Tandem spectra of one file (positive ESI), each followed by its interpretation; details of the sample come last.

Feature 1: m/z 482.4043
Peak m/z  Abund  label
283.175  47.09  C12H27O7+
239.148  6.29  C10H23O6+
195.120  7.59
177.111  25.32
133.086  39.18
89.108  2.45
89.060  100.00
88.047  2.70
87.042  5.78
45.033  21.11  C2H5O+
Annotation: Ion C25H56NO7+, likely [M+NH4]+ of C25H52O7; structure open. Likely class: Organooxygen compounds. Confidence 0.86. It comes off at 4.0 min.
Possible structures for C25H52O7 [M+NH4]+ (probability): CCCCCCCCCCCCCOCCOCCOCCOCCOCCOCCO, p=15%; CCCCCCCCCCCC(C)OCCOCCOCCOCCOCCOCCO (in silico), p=8%; something else, p=77%

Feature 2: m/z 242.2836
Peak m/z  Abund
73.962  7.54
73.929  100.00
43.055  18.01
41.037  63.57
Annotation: The ion is C16H36N+. Some main peaks are unassigned, so the spectrum may be mixed. It comes off at 3.7 min.

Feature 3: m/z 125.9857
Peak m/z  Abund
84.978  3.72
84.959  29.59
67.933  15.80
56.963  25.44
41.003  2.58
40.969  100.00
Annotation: Likely inorganic or metal-containing ion. Confidence 0.80. It comes off at 4.0 min.

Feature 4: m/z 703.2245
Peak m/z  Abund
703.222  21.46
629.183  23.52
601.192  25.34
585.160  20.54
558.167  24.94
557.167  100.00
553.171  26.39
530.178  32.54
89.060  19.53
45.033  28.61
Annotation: Losses from the precursor: C6H10O4 to 557.167. Small ions: 89.060 C4H9O2+, 45.033 C2H5O+. Formula: undetermined. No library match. It comes off at 3.7 min.

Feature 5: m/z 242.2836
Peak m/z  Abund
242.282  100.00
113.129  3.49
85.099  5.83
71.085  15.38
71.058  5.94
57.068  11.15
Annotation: The ion is C16H36N+. This scan alone may not settle the call. It comes off at 4.3 min.

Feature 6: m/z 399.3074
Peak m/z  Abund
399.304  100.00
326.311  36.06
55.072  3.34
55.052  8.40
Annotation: Best ion formula, uncertain: C21H44NaO5+. This ion alone may not settle the call. It comes off at 4.1 min.

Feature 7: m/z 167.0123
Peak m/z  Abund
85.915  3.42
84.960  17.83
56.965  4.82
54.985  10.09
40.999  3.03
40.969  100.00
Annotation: Likely inorganic or metal-containing ion. Confidence 0.80. It comes off at 4.0 min.

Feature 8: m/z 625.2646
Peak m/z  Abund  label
549.249  47.17  C33H33N4O4+
535.234  30.25  C32H31N4O4+
522.257  30.13
521.248  50.54
521.217  44.87  C31H29N4O4+
477.227  100.00
476.222  43.38  C32H30NO3+
420.230  45.41
419.222  49.58
185.027  31.08
Annotation: Best ion formula, uncertain: C35H37N4O7+. Likely class: Tetrapyrroles and derivatives. Confidence 0.80. It comes off at 4.1 min.

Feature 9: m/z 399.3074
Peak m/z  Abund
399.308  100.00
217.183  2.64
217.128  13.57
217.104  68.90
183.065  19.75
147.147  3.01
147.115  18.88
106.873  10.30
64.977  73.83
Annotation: Best ion formula, uncertain: C21H44NaO5+. This ion alone may not settle the call. It comes off at 4.1 min.

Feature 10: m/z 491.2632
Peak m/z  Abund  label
277.106  33.33  C15H17O5+
231.101  50.78  C14H15O3+
217.086  45.85  C13H13O3+
215.106  40.82  C14H15O2+
189.089  96.19
173.096  53.71  C12H13O+
161.095  49.19  C11H13O+
143.085  100.00  C11H11+
127.111  53.47  C8H15O+
57.069  53.52  C4H9+
Annotation: Ion C27H39O8+, likely [M+H]+ of C27H38O8; structure open. This scan alone may not settle the call. Confidence 0.76. It comes off at 4.2 min.

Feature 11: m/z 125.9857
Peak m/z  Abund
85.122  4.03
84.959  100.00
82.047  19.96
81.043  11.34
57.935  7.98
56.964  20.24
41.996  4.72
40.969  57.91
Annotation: Likely inorganic or metal-containing ion. Confidence 0.80. It comes off at 3.8 min.

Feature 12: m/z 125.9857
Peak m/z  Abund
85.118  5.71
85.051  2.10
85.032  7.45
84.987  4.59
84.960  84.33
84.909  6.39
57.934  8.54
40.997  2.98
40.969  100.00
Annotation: Likely inorganic or metal-containing ion. This scan alone may not settle the call. Confidence 0.72. It comes off at 4.1 min.

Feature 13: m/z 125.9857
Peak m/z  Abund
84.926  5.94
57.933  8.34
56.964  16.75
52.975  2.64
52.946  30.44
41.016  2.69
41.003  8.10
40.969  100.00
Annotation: Likely inorganic or metal-containing ion. Confidence 0.80. It comes off at 3.8 min.

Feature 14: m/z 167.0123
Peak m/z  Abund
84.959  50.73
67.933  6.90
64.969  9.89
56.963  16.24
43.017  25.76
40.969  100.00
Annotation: Likely inorganic or metal-containing ion. Confidence 0.80. It comes off at 3.8 min.

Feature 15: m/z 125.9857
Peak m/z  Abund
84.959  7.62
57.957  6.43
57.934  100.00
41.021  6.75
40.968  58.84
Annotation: Likely inorganic or metal-containing ion. Confidence 0.80. It comes off at 4.0 min.

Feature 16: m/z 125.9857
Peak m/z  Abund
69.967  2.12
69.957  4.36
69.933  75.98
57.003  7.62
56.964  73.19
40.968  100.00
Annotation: Likely inorganic or metal-containing ion. This scan alone may not settle the call. Confidence 0.67. It comes off at 4.1 min.

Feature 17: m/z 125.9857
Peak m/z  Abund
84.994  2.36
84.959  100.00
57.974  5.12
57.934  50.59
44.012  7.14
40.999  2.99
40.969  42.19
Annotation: Likely inorganic or metal-containing ion. This scan alone may not settle the call. Confidence 0.76. It comes off at 4.0 min.

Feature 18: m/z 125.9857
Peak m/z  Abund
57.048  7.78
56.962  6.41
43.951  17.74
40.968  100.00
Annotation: Likely inorganic or metal-containing ion. Confidence 0.80. It comes off at 3.7 min.

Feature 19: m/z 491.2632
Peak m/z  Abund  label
393.144  34.06
231.100  94.63  C14H15O3+
215.105  54.54  C14H15O2+
207.100  55.76  C12H15O3+
190.092  48.88
161.095  78.32  C11H13O+
143.084  76.86  C11H11+
57.070  66.85  C4H9+
43.054  32.54  C3H7+
43.018  100.00  C2H3O+
Annotation: Ion C27H39O8+, likely [M+H]+ of C27H38O8; structure open. This scan alone may not settle the call. Confidence 0.76. It comes off at 4.3 min.

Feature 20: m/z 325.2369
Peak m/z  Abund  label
325.236  75.49  C19H33O4+ precursor
269.211  67.29  C16H29O3+
251.199  66.21  C16H27O2+
205.194  97.41  C15H25+
149.131  90.43  C11H17+
121.100  100.00  C9H13+
97.099  76.86
85.064  65.43  C5H9O+
57.069  90.04  C4H9+
55.054  78.76  C4H7+
Annotation: Best ion formula, uncertain: C19H33O4+. Confidence 0.80. It comes off at 3.8 min.

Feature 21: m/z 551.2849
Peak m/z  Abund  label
277.106  38.55  C15H17O5+
251.089  26.29  C13H15O5+
231.101  95.51  C14H15O3+
217.086  42.04  C13H13O3+
205.087  31.74  C12H13O3+
189.090  100.00  C12H13O2+
161.096  42.82  C11H13O+
160.087  39.75  C11H12O+•
143.085  54.30  C11H11+
127.110  39.06  C8H15O+
Annotation: Ion C29H43O10+, likely [M+H]+ of C29H42O10; structure open. Confidence 0.80. It comes off at 4.3 min.
Possible structures for C29H44O11 [M+H-H2O]+ (probability): CCCCCCCC(=O)OC1C(O)C(C)=C2C1C(C)(OC(C)=O)CC(OC(=O)CCC)C1(O)C2OC(=O)C1(C)O, p=11%; something else, p=89%

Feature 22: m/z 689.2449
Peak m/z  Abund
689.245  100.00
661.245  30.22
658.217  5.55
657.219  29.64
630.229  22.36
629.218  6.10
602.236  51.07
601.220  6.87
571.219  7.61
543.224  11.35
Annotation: Losses from the precursor: CO to 661.245, CH4O to 657.219. Formula: undetermined. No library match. It comes off at 3.7 min.

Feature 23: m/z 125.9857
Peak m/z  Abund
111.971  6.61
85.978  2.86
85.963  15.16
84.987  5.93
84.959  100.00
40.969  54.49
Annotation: Likely inorganic or metal-containing ion. Confidence 0.80. It comes off at 3.8 min.

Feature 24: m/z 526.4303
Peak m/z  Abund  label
133.085  11.02
89.059  57.67
87.042  2.32
71.086  3.80
45.058  4.07
45.033  100.00  C2H5O+
Annotation: Ion C27H60NO8+, likely [M+NH4]+ of C27H56O8; structure open. Confidence 0.71. It comes off at 3.9 min.
Possible structures for C27H56O8 [M+NH4]+ (probability): CCCCCCCCCCCCCOCCOCCOCCOCCOCCOCCOCCO, p=12%; something else, p=88%

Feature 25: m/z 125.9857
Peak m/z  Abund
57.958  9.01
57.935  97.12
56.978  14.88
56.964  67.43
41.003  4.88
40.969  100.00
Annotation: Likely inorganic or metal-containing ion. Confidence 0.80. It comes off at 3.8 min.

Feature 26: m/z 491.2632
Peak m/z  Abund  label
491.263  98.93  C27H39O8+ precursor
277.106  100.00  C15H17O5+
259.096  61.72  C15H15O4+
231.101  40.50  C14H15O3+
217.085  90.58  C13H13O3+
189.090  59.72  C12H13O2+
171.079  59.62  C12H11O+
161.096  47.85  C11H13O+
143.085  88.96  C11H11+
127.111  45.61  C8H15O+
Annotation: Ion C27H39O8+, likely [M+H]+ of C27H38O8; structure open. This scan alone may not settle the call. Confidence 0.76. It comes off at 4.2 min.

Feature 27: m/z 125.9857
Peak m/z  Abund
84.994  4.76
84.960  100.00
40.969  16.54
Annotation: Likely inorganic or metal-containing ion. This scan alone may not settle the call. Confidence 0.67. It comes off at 3.9 min.

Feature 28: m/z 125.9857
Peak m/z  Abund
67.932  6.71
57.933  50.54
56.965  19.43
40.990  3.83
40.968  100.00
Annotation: Likely inorganic or metal-containing ion. Confidence 0.80. It comes off at 4.2 min.

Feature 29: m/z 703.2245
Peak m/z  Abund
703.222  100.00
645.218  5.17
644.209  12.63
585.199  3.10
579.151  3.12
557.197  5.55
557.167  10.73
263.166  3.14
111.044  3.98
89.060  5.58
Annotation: Losses from the precursor: C6H10O4 to 557.167. Small ions: 89.060 C4H9O2+. Formula: undetermined. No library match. It comes off at 3.7 min.

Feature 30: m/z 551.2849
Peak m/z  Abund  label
277.105  61.38  C15H17O5+
259.096  40.55  C15H15O4+
231.101  73.24  C14H15O3+
217.085  70.21  C13H13O3+
205.085  45.97  C12H13O3+
199.075  51.46  C13H11O2+
189.090  100.00  C12H13O2+
161.096  59.77  C11H13O+
143.085  62.06  C11H11+
57.069  54.83  C4H9+
Annotation: Ion C29H43O10+, likely [M+H]+ of C29H42O10; structure open. Confidence 0.81. It comes off at 4.2 min.
Possible structures for C29H44O11 [M+H-H2O]+ (probability): CCCCCCCC(=O)OC1C(O)C(C)=C2C1C(C)(OC(C)=O)CC(OC(=O)CCC)C1(O)C2OC(=O)C1(C)O, p=11%; something else, p=89%

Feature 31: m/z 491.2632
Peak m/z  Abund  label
491.264  55.86  C27H39O8+ precursor
377.196  47.34  C21H29O6+
277.106  34.28  C15H17O5+
259.096  36.52  C15H15O4+
231.101  60.21  C14H15O3+
217.086  46.66  C13H13O3+
189.090  34.01  C12H13O2+
171.080  34.06  C12H11O+
161.095  32.62  C11H13O+
143.085  100.00  C11H11+
Annotation: Ion C27H39O8+, likely [M+H]+ of C27H38O8; structure open. Confidence 0.76. It comes off at 4.2 min.

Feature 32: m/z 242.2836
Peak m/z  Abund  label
113.983  24.41
99.914  3.80
71.084  100.00  C5H11+
67.052  30.71
59.076  3.74
57.069  51.46  C4H9+
43.053  27.51
Annotation: The ion is C16H36N+. Likely class: Organonitrogen compounds. This scan alone may not settle the call. Confidence 0.97. It comes off at 4.1 min.

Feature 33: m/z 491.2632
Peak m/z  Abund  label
189.090  64.50  C12H13O2+
187.075  24.18  C12H11O2+
185.095  37.99  C13H13O+
171.079  50.15  C12H11O+
161.095  30.52  C11H13O+
160.087  31.05  C11H12O+•
143.085  89.26  C11H11+
57.069  97.41  C4H9+
43.053  26.83  C3H7+
43.017  100.00  C2H3O+
Annotation: Ion C27H39O8+, likely [M+H]+ of C27H38O8; structure open. Confidence 0.79. It comes off at 4.2 min.

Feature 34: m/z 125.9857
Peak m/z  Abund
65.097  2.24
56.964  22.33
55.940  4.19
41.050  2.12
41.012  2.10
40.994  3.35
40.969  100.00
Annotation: Likely inorganic or metal-containing ion. Confidence 0.80. It comes off at 3.7 min.

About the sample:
Species: Thapsia garganica
Preparation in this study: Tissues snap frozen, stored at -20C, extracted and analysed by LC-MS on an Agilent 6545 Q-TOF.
Title: Thapsia Chemical Defense
Keywords: Thapsia, Chemical defense, Thapsigargin, Nortrilobolide
MassIVE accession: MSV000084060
